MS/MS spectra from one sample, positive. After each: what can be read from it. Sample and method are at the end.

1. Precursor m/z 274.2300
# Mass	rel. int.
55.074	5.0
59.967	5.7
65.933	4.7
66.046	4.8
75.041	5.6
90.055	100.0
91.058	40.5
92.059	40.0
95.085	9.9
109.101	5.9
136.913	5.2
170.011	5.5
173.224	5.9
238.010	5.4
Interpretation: No formula scored well. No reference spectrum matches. Elutes at 1090 s.

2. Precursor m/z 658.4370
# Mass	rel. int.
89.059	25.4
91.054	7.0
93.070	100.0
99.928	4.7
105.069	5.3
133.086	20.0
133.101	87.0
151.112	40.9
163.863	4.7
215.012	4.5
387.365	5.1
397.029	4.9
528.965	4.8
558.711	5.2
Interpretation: Candidate ion formulas, none certain: C31H64NO13+ (score 0.58, explains 56%). Top candidate: [M+NH4]+ of C31H60O13. Assuming C31H64NO13+: fragment formulas: 151.112 C10H15O+, 133.101 C10H13+, 133.086 C6H13O3+, 105.069 C8H9+, 93.070 C7H9+, 91.054 C7H7+, 89.059 C4H9O2+. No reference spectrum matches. Elutes at 729 s.

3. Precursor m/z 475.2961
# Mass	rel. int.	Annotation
53.037	3.4
55.067	3.6
86.885	3.6
215.207	3.2
224.873	3.4
234.164	4.6
251.046	64.2	C12H12O4P+
252.938	3.1
273.011	3.6
307.109	100.0	C16H20O4P+
363.171	55.8	C20H28O4P+
401.427	3.4
453.780	3.4
460.084	3.9
Interpretation: Ion C28H44O4P+, likely [M+H]+ of C28H43O4P; structure open. Class: Organic phosphoric acids and derivatives. Elutes at 1313 s.
Candidates for C28H43O4P [M+H]+, with the chance of each: 30% bis(2,4-ditert-butylphenyl) hydrogen phosphate, CC(C)(C)c1ccc(OP(=O)(O)Oc2ccc(C(C)(C)C)cc2C(C)(C)C)c(C(C)(C)C)c1 | 7% bis(2,6-ditert-butylphenyl) hydrogen phosphate, CC(C)(C)c1cccc(C(C)(C)C)c1OP(=O)(O)Oc1c(C(C)(C)C)cccc1C(C)(C)C | 4% CC(C)(C)CC(C)(C)c1ccc(OP(=O)(O)Oc2ccc(C(C)(C)CC(C)(C)C)cc2)cc1 | 3% bis(3,5-ditert-butylphenyl) hydrogen phosphate, CC(C)(C)c1cc(OP(=O)(O)Oc2cc(C(C)(C)C)cc(C(C)(C)C)c2)cc(C(C)(C)C)c1 | 56% other

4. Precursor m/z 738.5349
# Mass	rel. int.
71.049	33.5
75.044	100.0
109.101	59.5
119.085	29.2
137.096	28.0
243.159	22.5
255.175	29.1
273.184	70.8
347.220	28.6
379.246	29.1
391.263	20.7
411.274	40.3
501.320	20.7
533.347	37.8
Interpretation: Low-mass fragments fit 137.096 C9H13O+, 119.085 C9H11+, 109.101 C8H13+, 75.044 C3H7O2+, 71.049 C4H7O+. No formula scored well. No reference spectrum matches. Elutes at 1271 s.

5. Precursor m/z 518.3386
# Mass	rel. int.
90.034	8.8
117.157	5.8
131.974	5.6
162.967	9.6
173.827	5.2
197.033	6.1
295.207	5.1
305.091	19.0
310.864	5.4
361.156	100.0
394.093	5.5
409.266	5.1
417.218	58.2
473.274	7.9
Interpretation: Low-mass fragments fit 90.034 C6H4N+. Candidate ion formulas, none certain: C25H54NNaO4PS+ (score 0.12, explains 51%). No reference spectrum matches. Elutes at 1230 s.

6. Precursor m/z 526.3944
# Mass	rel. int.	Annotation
87.044	28.3	C4H7O2+
89.059	62.3	C4H9O2+
103.039	100.0	C4H7O3+
103.075	6.5	C5H11O2+
107.070	7.7	C4H11O3+
121.086	5.1	C5H13O3+
131.070	19.0	C6H11O3+
133.086	63.9	C6H13O3+
147.065	8.7	C6H11O4+
163.096	4.6	C7H15O4+
175.096	11.9	C8H15O4+
177.112	8.8	C8H17O4+
207.122	3.9
209.138	3.8
Interpretation: Ion C26H56NO9+, likely [M+NH4]+ of C26H52O9; structure open. Class: Carboxylic acids and derivatives. A better scan would help confirm this. Elutes at 1149 s.
Candidates for C26H52O9 [M+NH4]+, with the chance of each: 11% CCCCCCCCCCCCOC(=O)COCCOCCOCCOCCOCCOCCO (in silico) | 89% other

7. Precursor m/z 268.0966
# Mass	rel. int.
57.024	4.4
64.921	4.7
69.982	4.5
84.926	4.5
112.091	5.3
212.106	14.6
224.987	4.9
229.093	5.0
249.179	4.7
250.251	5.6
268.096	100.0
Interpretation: Best ion formula, uncertain: C16H14NO3+. Elutes at 847 s.

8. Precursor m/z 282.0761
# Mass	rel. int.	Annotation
90.974	5.7
115.018	5.2
132.960	5.7
198.092	37.7	C13H12NO+ (loss of C3O3)
226.086	36.5	C14H12NO2+ (loss of C2O2)
226.154	5.5
238.085	13.8	C15H12NO2+ (loss of CO2)
254.080	19.0
258.075	18.8
260.256	4.9
272.091	10.3
282.075	100.0	C16H12NO4+ precursor
Interpretation: Best ion formula, uncertain: C16H12NO4+. Elutes at 726 s.

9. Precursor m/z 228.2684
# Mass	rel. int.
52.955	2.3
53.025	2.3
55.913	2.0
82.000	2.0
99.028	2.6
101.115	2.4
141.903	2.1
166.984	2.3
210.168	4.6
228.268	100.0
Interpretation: Best ion formula, uncertain: C15H34N+. Elutes at 977 s.

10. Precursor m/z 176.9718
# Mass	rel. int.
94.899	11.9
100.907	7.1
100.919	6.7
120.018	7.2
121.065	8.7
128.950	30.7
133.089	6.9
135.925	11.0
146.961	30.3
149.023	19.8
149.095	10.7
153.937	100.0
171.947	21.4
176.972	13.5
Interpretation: Reads as inorganic or metal-containing ion. Elutes at 895 s.

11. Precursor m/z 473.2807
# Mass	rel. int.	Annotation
57.069	3.0
249.029	4.5
305.093	51.4	C16H18O4P+
323.102	2.1
357.145	2.8
361.156	100.0	C20H26O4P+
379.163	2.8
417.217	14.5	C24H34O4P+ (loss of C4H8)
Interpretation: Ion C28H42O4P+, likely [M+H]+ of C28H41O4P; structure open. Class: Organic phosphoric acids and derivatives. Elutes at 1232 s.
Candidates for C28H41O4P [M+H]+, with the chance of each: 49% CC(C)(C)c1cc2c(c(C(C)(C)C)c1)OP(=O)(O)Oc1c-2cc(C(C)(C)C)cc1C(C)(C)C | 51% other

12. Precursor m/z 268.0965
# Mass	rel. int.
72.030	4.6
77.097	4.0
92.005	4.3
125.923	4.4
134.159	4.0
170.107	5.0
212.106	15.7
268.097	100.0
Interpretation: Composition C16H14NO3+; not identified further. Elutes at 1029 s.

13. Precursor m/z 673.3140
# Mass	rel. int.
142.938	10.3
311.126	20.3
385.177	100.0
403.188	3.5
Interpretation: Candidate ion formulas, none certain: C31H55NaO10PS+ (score 0.35, explains 61%). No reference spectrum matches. Elutes at 1473 s.

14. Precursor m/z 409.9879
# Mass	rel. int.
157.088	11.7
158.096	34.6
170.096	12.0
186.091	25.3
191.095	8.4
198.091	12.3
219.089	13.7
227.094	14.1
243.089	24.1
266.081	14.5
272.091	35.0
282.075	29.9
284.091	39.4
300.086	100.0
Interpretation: Low-mass fragments fit 170.096 C12H12N+, 158.096 C11H12N+. No formula scored well. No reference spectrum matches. Elutes at 849 s.

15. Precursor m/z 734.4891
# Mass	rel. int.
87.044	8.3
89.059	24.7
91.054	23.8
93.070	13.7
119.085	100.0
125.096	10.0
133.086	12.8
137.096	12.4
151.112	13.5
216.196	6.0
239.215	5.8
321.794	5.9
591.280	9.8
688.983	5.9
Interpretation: Low-mass fragments fit 151.112 C10H15O+, 137.096 C9H13O+, 133.086 C6H13O3+, 125.096 C8H13O+, 119.085 C9H11+, 93.070 C7H9+, 91.054 C7H7+, 89.059 C4H9O2+, 87.044 C4H7O2+. Commonly read as 91.054 (benzyl or tropylium), 89.059 (polyethylene glycol unit), though other structures fit. Candidate ion formulas, none certain: C34H72NO15+ (score 0.47, explains 67%). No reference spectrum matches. Elutes at 810 s.

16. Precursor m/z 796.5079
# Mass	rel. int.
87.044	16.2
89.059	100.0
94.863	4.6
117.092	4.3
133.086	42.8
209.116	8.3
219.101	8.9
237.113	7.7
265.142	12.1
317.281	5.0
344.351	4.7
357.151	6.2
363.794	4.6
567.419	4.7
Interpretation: Low-mass fragments fit 133.086 C6H13O3+, 89.059 C4H9O2+, 87.044 C4H7O2+. Commonly read as 133.086 (polyethylene glycol unit), 89.059 (polyethylene glycol unit), though other structures fit. No formula scored well. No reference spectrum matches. Elutes at 1094 s.

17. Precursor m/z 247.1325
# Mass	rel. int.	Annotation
83.048	2.6
121.029	7.4	C7H5O2+
124.087	18.2
149.059	100.0	C9H9O2+ (loss of C6H10O)
187.110	2.3
219.138	22.5	C14H19O2+ (loss of CO)
247.134	3.3	C15H19O3+ precursor
Interpretation: [M+H-H2O]+ of C15H20O4; best candidate, uncertain: 5-(4-ethoxyphenyl)-3,3-dimethyl-5-oxopentanoic acid, CCOc1ccc(C(=O)CC(C)(C)CC(=O)O)cc1. Class: Organooxygen compounds. Elutes at 831 s.
Candidates for C15H20O4 [M+H-H2O]+, with the chance of each: 50% 5-(4-ethoxyphenyl)-3,3-dimethyl-5-oxopentanoic acid, CCOc1ccc(C(=O)CC(C)(C)CC(=O)O)cc1 | 50% other

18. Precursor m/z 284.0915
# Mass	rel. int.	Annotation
56.014	1.5
93.002	1.8
94.977	1.8
160.889	1.8
227.910	2.0
228.101	10.9	C14H14NO2+ (loss of C2O2)
256.096	2.0	C15H14NO3+ (loss of CO)
275.837	1.7
284.091	100.0	C16H14NO4+ precursor
Interpretation: Best ion formula, uncertain: C16H14NO4+. Elutes at 712 s.
Candidates, with the chance of each: 11% COc1cccc(N2CC34C=CC(O3)C(C(=O)O)C4C2=O)c1 as [M+H-H2O]+ | 7% COc1ccc(N2CC34C=CC(O3)C(C(=O)O)C4C2=O)cc1 as [M+H-H2O]+ | 5% 6-methoxy-2-(2-methoxyphenyl)-1-oxidoindol-1-ium-3-one, COc1ccc2c(c1)[N+]([O-])=C(c1ccccc1OC)C2=O as [M+H]+ | 4% 6-methoxy-2-(3-methoxyphenyl)-1-oxidoindol-1-ium-3-one, COc1cccc(C2=[N+]([O-])c3cc(OC)ccc3C2=O)c1 as [M+H]+ | 73% other

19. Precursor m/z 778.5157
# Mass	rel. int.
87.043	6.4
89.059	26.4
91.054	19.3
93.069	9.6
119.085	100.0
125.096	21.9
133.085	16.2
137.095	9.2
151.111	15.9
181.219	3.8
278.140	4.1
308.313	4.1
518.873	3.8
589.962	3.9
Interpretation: Low-mass fragments fit 151.111 C10H15O+, 133.085 C6H13O3+, 125.096 C8H13O+, 119.085 C9H11+, 91.054 C7H7+, 89.059 C4H9O2+. Commonly read as 133.085 (polyethylene glycol unit), 91.054 (benzyl or tropylium), 89.059 (polyethylene glycol unit), though other structures fit. No formula scored well. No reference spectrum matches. Elutes at 819 s.

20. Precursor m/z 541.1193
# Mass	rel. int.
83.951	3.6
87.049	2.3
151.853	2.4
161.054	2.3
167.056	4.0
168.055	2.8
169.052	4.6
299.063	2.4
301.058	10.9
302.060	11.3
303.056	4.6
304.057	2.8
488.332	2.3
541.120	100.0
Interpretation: Low-mass fragments fit 168.055 C10H6N3+, 167.056 C6H7N4O2+. No formula scored well. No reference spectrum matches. Elutes at 1446 s.

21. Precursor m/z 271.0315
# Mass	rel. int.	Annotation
62.913	2.8
68.049	2.5
80.084	2.6
103.976	2.8
108.044	30.3	C6H6NO+
120.009	2.6
131.994	3.1
156.011	100.0	C6H6NO2S+ from *S(=O)(=O)c1ccc(N)cc1
160.840	2.6
226.953	3.1
Interpretation: [M+H]+ of C9H10N4O2S2, probably sulfamethizole, Cc1nnc(NS(=O)(=O)c2ccc(N)cc2)s1. Class: Benzene and substituted derivatives. Elutes at 61 s.
Candidates for C9H10N4O2S2 [M+H]+, with the chance of each: 90% sulfamethizole, Cc1nnc(NS(=O)(=O)c2ccc(N)cc2)s1 | 10% other

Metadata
Instrument: Q Exactive
Study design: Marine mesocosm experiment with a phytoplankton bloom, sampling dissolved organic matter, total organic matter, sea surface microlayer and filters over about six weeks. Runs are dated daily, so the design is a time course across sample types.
This injection: run type: blank
Study: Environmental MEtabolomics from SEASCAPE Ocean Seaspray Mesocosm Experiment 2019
